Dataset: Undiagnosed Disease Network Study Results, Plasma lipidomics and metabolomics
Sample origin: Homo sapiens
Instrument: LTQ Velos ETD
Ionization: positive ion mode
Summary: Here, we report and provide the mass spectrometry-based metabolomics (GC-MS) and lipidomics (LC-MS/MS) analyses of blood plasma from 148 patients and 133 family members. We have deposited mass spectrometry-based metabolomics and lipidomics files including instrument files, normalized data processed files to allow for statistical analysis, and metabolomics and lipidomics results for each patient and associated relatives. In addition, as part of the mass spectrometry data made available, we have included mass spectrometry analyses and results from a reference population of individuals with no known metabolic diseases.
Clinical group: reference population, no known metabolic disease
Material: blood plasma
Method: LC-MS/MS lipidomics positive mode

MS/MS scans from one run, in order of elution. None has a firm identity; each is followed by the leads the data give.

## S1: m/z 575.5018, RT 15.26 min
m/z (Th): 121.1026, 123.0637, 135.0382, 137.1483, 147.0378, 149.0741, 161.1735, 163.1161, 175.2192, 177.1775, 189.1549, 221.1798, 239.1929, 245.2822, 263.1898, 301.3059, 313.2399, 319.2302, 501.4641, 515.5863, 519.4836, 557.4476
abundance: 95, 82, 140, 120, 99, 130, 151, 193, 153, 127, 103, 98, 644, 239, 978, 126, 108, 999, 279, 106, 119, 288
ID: Best ion formula, uncertain: C37H67O4+. A better scan would help confirm this.

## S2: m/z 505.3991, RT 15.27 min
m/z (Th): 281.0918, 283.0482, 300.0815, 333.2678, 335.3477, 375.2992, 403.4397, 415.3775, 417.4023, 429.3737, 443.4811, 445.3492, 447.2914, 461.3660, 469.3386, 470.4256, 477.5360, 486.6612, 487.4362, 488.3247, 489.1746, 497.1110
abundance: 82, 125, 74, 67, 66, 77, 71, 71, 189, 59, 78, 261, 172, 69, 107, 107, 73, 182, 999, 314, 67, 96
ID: Best ion formula, uncertain: C30H53N2O4+. A better scan would help confirm this. Much of the strong signal is not assigned to this ion.

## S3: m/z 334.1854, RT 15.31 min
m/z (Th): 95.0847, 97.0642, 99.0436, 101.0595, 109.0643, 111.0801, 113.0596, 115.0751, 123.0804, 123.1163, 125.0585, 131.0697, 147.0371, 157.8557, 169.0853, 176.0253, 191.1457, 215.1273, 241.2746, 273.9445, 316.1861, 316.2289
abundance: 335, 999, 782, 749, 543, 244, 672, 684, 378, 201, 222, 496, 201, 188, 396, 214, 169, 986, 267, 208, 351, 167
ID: Best ion formula, uncertain: C15H28NO7+. The call may need more than this one scan. Estimated probability 0.79.
Fragment ions: m/z 95.0847 C7H11+ | m/z 97.0642 C6H9O+ | m/z 99.0436 C5H7O2+ | m/z 101.0595 C5H9O2+ | m/z 109.0643 C7H9O+ | m/z 111.0801 C7H11O+ | m/z 113.0596 C6H9O2+ | m/z 115.0751 C6H11O2+ | m/z 123.0804 C8H11O+ | m/z 123.1163 C9H15+ | m/z 125.0585 C7H9O2+ | m/z 131.0697 C6H11O3+ | m/z 169.0853 C9H13O3+ | m/z 215.1273 C11H19O4+

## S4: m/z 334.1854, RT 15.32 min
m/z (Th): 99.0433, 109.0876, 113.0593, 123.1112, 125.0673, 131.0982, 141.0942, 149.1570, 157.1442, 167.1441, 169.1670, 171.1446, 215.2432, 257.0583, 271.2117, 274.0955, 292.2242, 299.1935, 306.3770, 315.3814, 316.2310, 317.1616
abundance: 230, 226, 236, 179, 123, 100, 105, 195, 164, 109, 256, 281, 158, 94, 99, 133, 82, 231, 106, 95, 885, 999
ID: Low-mass fragments fit 157.1442 C7H17N4+, 113.0593 C6H9O2+.

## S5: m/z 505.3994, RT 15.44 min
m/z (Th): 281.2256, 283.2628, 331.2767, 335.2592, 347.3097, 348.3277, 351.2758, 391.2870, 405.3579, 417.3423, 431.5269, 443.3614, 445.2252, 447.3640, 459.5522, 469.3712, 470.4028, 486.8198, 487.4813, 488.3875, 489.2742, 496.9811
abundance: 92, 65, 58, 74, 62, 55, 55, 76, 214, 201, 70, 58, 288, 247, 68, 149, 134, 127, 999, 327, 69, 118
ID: Best ion formula, uncertain: C30H53N2O4+. A better scan would help confirm this.

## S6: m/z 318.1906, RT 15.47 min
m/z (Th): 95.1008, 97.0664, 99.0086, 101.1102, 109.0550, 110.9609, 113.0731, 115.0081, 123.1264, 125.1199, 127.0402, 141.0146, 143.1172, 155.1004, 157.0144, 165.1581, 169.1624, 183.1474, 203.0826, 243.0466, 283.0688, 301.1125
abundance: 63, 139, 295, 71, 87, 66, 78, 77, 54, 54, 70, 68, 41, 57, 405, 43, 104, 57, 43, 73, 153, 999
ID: The ion is C15H28NO6+. A better scan would help confirm this. Much of the strong signal is not assigned to this ion.

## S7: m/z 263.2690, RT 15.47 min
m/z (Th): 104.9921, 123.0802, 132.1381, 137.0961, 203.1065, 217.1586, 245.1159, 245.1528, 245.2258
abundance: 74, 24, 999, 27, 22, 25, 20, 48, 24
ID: Best ion formula, uncertain: C14H35N2O2+. Estimated probability 0.74.
Fragment ions: m/z 132.1381 C7H18NO+

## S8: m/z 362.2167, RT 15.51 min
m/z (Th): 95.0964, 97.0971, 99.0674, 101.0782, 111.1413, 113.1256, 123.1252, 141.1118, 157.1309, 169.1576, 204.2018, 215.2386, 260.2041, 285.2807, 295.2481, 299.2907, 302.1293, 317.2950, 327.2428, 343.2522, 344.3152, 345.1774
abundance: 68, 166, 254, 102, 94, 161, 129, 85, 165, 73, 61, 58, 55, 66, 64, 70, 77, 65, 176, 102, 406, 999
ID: The ion is C17H32NO7+. A better scan would help confirm this.

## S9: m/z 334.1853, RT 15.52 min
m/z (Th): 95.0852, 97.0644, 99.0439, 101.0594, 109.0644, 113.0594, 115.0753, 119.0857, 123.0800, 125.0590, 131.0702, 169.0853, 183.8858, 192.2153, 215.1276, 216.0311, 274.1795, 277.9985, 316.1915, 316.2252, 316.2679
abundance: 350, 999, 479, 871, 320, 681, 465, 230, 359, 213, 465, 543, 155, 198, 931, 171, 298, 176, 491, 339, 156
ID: Best ion formula, uncertain: C15H28NO7+. The call may need more than this one scan. Estimated probability 0.79.
Fragment ions: m/z 95.0852 C7H11+ | m/z 97.0644 C6H9O+ | m/z 99.0439 C5H7O2+ | m/z 101.0594 C5H9O2+ | m/z 109.0644 C7H9O+ | m/z 113.0594 C6H9O2+ | m/z 115.0753 C6H11O2+ | m/z 119.0857 C9H11+ | m/z 123.0800 C8H11O+ | m/z 125.0590 C7H9O2+ | m/z 131.0702 C6H11O3+ | m/z 169.0853 C9H13O3+ | m/z 215.1276 C11H19O4+

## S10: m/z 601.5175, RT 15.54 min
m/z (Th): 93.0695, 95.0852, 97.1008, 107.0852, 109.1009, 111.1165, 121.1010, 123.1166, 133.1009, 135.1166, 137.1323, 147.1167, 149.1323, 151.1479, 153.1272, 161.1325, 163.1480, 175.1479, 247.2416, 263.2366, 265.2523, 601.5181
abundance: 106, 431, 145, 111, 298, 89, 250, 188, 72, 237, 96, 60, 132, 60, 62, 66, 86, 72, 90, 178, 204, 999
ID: Ion C39H69O4+, likely [M+H-H2O]+ of C39H70O5; structure open. Estimated probability 0.84.
Fragment ions: m/z 93.0695 C7H9+ | m/z 95.0852 C7H11+ | m/z 97.1008 C7H13+ | m/z 107.0852 C8H11+ | m/z 109.1009 C8H13+ | m/z 111.1165 C8H15+ | m/z 121.1010 C9H13+ | m/z 123.1166 C9H15+ | m/z 133.1009 C10H13+ | m/z 135.1166 C10H15+ | m/z 137.1323 C10H17+ | m/z 147.1167 C11H15+ | m/z 149.1323 C11H17+ | m/z 151.1479 C11H19+ | m/z 153.1272 C10H17O+ | m/z 161.1325 C12H17+ | m/z 163.1480 C12H19+ | m/z 175.1479 C13H19+ | m/z 247.2416 C18H31+ | m/z 263.2366 C18H31O+ | m/z 265.2523 C18H33O+ | m/z 601.5181 C39H69O4+ precursor

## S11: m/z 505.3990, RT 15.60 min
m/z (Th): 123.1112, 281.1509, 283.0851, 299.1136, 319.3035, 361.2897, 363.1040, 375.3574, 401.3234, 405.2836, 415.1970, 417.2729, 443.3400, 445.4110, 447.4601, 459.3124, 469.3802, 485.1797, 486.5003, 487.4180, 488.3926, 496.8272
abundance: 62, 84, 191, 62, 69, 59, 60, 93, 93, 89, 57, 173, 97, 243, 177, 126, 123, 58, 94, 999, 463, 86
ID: Best ion formula, uncertain: C30H53N2O4+. A better scan would help confirm this.

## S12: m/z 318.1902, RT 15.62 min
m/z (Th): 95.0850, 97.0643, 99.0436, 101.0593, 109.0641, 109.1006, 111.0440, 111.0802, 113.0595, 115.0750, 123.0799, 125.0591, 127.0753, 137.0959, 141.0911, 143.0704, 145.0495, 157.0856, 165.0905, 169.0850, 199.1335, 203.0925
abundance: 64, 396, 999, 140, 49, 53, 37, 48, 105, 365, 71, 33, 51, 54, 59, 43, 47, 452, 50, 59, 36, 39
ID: Ion C15H28NO6+, likely [M+NH4]+ of C15H24O6; structure open. Estimated probability 0.87.
Structure candidates for C15H24O6 [M+NH4]+, most likely first: CC=COC1C(C2COC(C)(C)O2)OC2OC(C)(C)OC21 0.11 | something else 0.89
Fragment ions: m/z 95.0850 C7H11+ | m/z 97.0643 C6H9O+ | m/z 99.0436 C5H7O2+ | m/z 101.0593 C5H9O2+ | m/z 109.0641 C7H9O+ | m/z 109.1006 C8H13+ | m/z 111.0802 C7H11O+ | m/z 113.0595 C6H9O2+ | m/z 115.0750 C6H11O2+ | m/z 123.0799 C8H11O+ | m/z 127.0753 C7H11O2+ | m/z 137.0959 C9H13O+ | m/z 141.0911 C8H13O2+ | m/z 143.0704 C7H11O3+ | m/z 145.0495 C6H9O4+ | m/z 157.0856 C8H13O3+ | m/z 165.0905 C10H13O2+ | m/z 169.0850 C9H13O3+

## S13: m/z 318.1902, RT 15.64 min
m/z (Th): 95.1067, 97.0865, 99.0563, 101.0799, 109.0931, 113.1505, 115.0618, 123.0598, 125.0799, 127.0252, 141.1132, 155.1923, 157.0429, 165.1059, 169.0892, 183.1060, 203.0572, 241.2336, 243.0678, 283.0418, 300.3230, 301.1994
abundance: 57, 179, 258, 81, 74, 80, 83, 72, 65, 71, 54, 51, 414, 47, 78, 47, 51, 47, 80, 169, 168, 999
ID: The ion is C15H28NO6+. A better scan would help confirm this. Much of the strong signal is not assigned to this ion.

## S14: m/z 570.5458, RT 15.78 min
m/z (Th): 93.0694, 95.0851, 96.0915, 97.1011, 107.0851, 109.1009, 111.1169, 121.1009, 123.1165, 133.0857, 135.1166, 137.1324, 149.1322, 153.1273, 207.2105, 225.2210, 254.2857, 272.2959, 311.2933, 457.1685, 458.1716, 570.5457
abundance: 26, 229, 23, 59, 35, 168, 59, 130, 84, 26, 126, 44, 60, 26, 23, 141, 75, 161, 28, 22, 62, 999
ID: Low-mass fragments fit 153.1273 C10H17O+, 149.1322 C11H17+, 137.1324 C10H17+, 135.1166 C10H15+, 133.0857 C6H13O3+, 123.1165 C9H15+, 121.1009 C9H13+, 111.1169 C8H15+, 109.1009 C8H13+, 107.0851 C8H11+, 97.1011 C7H13+, 95.0851 C7H11+, 93.0694 C7H9+.

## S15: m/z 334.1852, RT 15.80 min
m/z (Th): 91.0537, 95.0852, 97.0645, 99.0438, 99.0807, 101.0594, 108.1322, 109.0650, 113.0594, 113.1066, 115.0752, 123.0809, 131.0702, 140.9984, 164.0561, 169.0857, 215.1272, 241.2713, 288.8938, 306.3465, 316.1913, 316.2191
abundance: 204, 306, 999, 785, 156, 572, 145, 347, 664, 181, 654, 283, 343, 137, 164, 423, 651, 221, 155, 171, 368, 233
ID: Best ion formula, uncertain: C15H28NO7+. The call may need more than this one scan. Estimated probability 0.79.
Fragment ions: m/z 91.0537 C7H7+ | m/z 95.0852 C7H11+ | m/z 97.0645 C6H9O+ | m/z 99.0438 C5H7O2+ | m/z 99.0807 C6H11O+ | m/z 101.0594 C5H9O2+ | m/z 109.0650 C7H9O+ | m/z 113.0594 C6H9O2+ | m/z 115.0752 C6H11O2+ | m/z 123.0809 C8H11O+ | m/z 131.0702 C6H11O3+ | m/z 169.0857 C9H13O3+ | m/z 215.1272 C11H19O4+

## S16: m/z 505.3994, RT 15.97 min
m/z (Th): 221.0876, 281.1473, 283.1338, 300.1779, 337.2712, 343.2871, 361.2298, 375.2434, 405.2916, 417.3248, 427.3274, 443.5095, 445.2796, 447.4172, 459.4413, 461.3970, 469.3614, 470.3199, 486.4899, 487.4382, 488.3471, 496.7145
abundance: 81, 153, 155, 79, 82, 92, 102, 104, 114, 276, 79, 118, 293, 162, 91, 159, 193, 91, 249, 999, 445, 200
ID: Best ion formula, uncertain: C30H53N2O4+. A better scan would help confirm this. Much of the strong signal is not assigned to this ion.

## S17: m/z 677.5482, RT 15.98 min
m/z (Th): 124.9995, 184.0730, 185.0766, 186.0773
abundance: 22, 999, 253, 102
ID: Best ion formula, uncertain: C37H76N2O6P+. The selected precursor is its M+2 isotope peak. Estimated probability 0.66.

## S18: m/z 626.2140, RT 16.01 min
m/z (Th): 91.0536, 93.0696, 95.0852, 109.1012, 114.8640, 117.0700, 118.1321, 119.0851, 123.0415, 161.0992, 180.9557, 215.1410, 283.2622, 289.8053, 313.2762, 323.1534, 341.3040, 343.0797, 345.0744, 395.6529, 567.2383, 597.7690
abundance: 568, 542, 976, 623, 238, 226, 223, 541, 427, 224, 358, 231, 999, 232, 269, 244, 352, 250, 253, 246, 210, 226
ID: Likely siloxane background ion. A better scan would help confirm this. Estimated probability 0.93.

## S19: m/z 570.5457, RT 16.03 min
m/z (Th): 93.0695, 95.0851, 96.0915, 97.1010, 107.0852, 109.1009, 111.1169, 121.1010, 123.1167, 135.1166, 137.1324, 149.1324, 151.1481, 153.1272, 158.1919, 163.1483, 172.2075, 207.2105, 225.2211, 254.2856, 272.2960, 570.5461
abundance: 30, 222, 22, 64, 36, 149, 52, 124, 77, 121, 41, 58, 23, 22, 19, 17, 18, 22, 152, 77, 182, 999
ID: Low-mass fragments fit 163.1483 C12H19+, 153.1272 C10H17O+, 151.1481 C11H19+, 149.1324 C11H17+, 137.1324 C10H17+, 135.1166 C10H15+, 123.1167 C9H15+, 121.1010 C9H13+, 111.1169 C8H15+, 109.1009 C8H13+, 107.0852 C8H11+, 97.1010 C7H13+, 95.0851 C7H11+, 93.0695 C7H9+.

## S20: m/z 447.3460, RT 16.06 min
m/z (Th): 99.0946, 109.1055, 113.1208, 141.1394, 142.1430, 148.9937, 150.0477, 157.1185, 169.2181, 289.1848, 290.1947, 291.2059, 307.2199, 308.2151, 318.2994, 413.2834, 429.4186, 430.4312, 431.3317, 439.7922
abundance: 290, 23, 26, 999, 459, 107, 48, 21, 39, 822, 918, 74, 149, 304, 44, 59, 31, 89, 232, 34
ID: Best ion formula, uncertain: C28H47O4+. A better scan would help confirm this. Much of the strong signal is not assigned to this ion.

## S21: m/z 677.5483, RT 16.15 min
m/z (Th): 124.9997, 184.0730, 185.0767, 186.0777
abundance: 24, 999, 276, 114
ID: Best ion formula, uncertain: C37H76N2O6P+. The selected precursor is its M+2 isotope peak. Estimated probability 0.62.

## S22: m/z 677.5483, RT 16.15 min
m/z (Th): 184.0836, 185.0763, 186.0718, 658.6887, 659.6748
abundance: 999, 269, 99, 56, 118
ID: Best ion formula, uncertain: C37H76N2O6P+. The selected precursor is its M+2 isotope peak. Estimated probability 0.58.
